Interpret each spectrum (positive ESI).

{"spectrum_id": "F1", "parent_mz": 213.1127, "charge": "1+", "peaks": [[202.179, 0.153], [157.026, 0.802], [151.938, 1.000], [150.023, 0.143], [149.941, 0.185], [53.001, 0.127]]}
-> Best ion formula, uncertain: C11H17O4+. A better scan would help confirm this. Much of the strong signal is not assigned to this ion. Observed at 6.9 min.

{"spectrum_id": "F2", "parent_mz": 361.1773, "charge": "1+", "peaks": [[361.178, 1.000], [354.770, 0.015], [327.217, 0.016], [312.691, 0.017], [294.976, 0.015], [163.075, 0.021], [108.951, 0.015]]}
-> Best ion formula, uncertain: C22H26NaO3+. This ion alone may not settle the call. Observed at 6.9 min.

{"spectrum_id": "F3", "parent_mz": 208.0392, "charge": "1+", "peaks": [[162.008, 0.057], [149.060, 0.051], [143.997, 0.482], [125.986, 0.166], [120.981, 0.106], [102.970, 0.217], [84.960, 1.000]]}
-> Probably not a sample metabolite as such: calcium adduct ion, CaC7H10N3O2+. Observed at 7.0 min.

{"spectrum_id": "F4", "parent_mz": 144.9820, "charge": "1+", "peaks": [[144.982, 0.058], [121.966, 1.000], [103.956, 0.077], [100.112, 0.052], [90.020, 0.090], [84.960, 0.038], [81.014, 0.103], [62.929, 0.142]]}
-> Likely inorganic or metal-containing ion. A better scan would help confirm this. Observed at 6.9 min.

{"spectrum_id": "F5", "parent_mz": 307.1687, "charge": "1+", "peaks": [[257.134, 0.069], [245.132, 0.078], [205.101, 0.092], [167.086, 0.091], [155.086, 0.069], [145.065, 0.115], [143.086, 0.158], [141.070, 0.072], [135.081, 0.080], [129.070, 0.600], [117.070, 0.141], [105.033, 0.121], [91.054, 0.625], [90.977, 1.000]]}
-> Not annotated. Observed at 6.9 min.

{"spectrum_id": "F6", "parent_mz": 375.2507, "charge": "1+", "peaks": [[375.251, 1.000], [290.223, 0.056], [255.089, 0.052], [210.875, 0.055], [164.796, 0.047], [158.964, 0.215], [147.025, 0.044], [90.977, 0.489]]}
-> Best ion formula, uncertain: C21H36NaO4+. This ion alone may not settle the call. Observed at 6.9 min.

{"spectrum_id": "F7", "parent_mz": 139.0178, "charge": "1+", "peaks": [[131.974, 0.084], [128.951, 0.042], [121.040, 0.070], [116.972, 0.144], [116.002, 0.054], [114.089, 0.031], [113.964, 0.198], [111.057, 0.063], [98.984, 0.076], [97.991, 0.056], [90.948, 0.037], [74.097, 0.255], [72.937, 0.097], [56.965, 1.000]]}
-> Likely inorganic or metal-containing ion. A better scan would help confirm this. Observed at 6.9 min.

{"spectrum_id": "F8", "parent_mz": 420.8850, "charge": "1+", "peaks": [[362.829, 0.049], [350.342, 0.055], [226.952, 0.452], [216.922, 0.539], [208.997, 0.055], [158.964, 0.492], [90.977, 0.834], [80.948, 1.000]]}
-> Likely inorganic or metal-containing ion. Observed at 6.9 min.

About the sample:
Mass spectrometer: Q Exactive
Run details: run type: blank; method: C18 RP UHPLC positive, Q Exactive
Data set: Neurogerm Core buffer-stored samples.
